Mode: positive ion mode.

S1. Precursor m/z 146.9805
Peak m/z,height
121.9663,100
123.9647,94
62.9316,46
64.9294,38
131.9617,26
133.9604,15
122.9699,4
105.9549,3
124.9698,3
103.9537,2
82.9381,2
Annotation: Likely inorganic or metal-containing ion. It comes off at 626 s.

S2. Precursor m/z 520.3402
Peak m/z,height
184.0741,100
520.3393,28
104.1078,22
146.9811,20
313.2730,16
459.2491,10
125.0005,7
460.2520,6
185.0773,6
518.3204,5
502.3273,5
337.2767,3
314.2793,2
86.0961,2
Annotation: Fragment formulas: 313.2730 C19H37O3+, 184.0741 C5H15NO4P+, 125.0005 C2H6O4P+, 104.1078 C5H14NO+. Tentatively the lipid LPC 18:2 (C26H50NO7P, [M+H]+). It comes off at 416 s.

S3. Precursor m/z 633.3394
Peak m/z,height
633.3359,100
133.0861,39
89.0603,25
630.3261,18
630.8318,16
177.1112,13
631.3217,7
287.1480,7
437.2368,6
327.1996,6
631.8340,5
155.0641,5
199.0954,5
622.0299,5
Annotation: No formula scored well. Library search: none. It comes off at 264 s.

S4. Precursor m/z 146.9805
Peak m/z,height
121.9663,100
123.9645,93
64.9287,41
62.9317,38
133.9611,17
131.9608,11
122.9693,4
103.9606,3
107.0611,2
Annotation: Likely inorganic or metal-containing ion. It comes off at 594 s.

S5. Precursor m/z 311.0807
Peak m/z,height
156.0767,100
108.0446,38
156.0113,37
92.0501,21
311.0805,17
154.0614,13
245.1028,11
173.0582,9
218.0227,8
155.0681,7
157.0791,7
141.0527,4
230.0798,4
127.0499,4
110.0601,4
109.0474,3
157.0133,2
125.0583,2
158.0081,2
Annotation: Fragment formulas: 156.0767 C6H10N3O2+, 156.0113 C6H6NO2S+, 108.0446 C6H6NO+. Likely Sulfadimethoxine, COc1cc(NS(=O)(=O)c2ccc(N)cc2)nc(OC)n1 (C12H14N4O4S, [M+H]+). It comes off at 265 s.
Possible structures for C12H14N4O4S [M+H]+ (probability): 79% Sulfadimethoxine, COc1cc(NS(=O)(=O)c2ccc(N)cc2)nc(OC)n1 | 9% sulphamoprine, COc1cc(OC)nc(NS(=O)(=O)c2ccc(N)cc2)n1 | 5% Sulfadoxine, COc1ncnc(NS(=O)(=O)c2ccc(N)cc2)c1OC | 7% not listed

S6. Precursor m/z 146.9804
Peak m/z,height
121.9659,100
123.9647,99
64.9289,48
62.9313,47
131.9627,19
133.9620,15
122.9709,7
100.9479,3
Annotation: Likely inorganic or metal-containing ion. It comes off at 562 s.

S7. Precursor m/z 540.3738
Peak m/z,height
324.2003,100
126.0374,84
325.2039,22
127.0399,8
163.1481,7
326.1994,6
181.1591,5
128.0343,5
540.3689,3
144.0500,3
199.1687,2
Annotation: Candidate ion formulas, none certain: C30H54NO5S+ (93% of fragment height). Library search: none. It comes off at 558 s.

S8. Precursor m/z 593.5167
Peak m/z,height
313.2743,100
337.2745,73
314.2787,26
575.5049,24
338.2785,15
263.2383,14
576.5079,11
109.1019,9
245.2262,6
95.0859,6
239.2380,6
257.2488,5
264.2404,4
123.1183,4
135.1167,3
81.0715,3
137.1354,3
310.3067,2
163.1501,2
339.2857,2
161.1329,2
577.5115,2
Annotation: Main product ions: 575.5049 C37H67O4+, 337.2745 C21H37O3+, 313.2743 C19H37O3+. Tentative composition C37H69O5+. It comes off at 637 s.

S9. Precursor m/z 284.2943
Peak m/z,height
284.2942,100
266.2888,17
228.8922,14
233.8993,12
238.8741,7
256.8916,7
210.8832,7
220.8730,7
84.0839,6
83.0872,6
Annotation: Composition C18H38NO+; not identified further. A better scan would help confirm this. It comes off at 587 s.

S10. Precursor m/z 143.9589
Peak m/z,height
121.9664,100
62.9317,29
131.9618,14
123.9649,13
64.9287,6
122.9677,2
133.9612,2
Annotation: Likely inorganic or metal-containing ion. It comes off at 687 s.

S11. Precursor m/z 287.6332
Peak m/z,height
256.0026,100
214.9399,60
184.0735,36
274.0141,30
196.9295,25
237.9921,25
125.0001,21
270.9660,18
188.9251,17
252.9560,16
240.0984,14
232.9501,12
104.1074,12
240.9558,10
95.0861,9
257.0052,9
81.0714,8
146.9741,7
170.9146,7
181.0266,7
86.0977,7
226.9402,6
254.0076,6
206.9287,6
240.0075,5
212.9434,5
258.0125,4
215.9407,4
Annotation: No formula scored well. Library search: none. It comes off at 410 s.

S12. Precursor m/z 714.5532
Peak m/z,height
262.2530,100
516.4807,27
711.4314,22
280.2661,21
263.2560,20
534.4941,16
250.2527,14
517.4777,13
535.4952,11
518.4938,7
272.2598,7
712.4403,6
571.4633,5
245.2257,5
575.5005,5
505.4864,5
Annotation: Main product ions: 517.4777 C38H61+, 516.4807 C34H62NO2+, 262.2530 C18H32N+, 250.2527 C17H32N+. Tentatively the lipid HexCer 34:2;O3 (C40H75NO9, [M+H]+). It comes off at 600 s.

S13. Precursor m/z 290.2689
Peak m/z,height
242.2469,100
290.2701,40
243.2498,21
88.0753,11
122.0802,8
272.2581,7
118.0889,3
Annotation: Tentative composition C16H36NO3+. The call may need more than this one scan. It comes off at 350 s.

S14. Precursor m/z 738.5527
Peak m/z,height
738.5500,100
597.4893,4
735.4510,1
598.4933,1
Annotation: Tentative composition C40H77NNaO9+. This ion alone may not settle the call. It comes off at 608 s.

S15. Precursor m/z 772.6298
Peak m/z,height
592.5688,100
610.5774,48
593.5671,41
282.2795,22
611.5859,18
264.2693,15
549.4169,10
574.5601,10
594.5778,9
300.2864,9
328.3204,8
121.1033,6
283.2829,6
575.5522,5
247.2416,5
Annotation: Precursor loses C6H10O5 to 610.5774, C6H12O6 to 592.5688. Peaks explained: 610.5774 C38H76NO4+, 593.5671 C42H73O+, 592.5688 C38H74NO3+. Ion C44H86NO9+, likely [M+H]+ of C44H85NO9; structure open. Likely class: Sphingolipids. It comes off at 678 s.

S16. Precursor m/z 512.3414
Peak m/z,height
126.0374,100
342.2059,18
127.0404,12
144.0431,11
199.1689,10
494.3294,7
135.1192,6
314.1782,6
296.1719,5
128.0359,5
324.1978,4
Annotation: Candidate ion formulas, none certain: C28H50NO5S+ (53% of fragment height). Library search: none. It comes off at 521 s.

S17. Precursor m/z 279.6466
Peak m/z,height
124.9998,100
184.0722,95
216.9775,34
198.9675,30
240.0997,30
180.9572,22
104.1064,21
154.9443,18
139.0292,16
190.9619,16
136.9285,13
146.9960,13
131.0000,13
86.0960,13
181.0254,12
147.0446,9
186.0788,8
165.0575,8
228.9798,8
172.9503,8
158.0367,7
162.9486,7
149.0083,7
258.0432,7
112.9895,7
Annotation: No formula scored well. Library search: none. It comes off at 405 s.

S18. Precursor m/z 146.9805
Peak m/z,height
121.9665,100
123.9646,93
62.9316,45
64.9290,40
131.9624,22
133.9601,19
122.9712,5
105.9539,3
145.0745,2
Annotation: Likely inorganic or metal-containing ion. It comes off at 657 s.

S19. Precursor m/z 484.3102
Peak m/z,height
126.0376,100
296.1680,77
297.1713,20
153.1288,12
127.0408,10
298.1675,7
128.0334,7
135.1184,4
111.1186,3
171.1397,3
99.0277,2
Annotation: Peaks explained: 298.1675 C12H28NO5S+, 296.1680 C16H26NO2S+, 128.0334 C5H6NO3+, 126.0376 C6H8NS+. Ion C26H46NO5S+, likely [M+H]+ of C26H45NO5S; structure open. It comes off at 485 s.

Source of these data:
Source given for the study: food metagenome
Acquired on: maXis
Study design: Untargeted LC-MS/MS foodomics survey of many different foods (plants, meats, fish, teas, nuts) extracted with ethanol. Each sample is a different food item, so the design is a catalogue of food types rather than an intervention.
Preparation in this study: Global FoodOmics ethanol extraction; C18 reversed-phase UHPLC; Bruker maXis Impact QTOF, positive polarity data-dependent LC-MS/MS.
Setting: food
Material: blueberry, organic, Costco (1/4 of one)
Food type: Blueberries_raw
Extract: ethanol
Method: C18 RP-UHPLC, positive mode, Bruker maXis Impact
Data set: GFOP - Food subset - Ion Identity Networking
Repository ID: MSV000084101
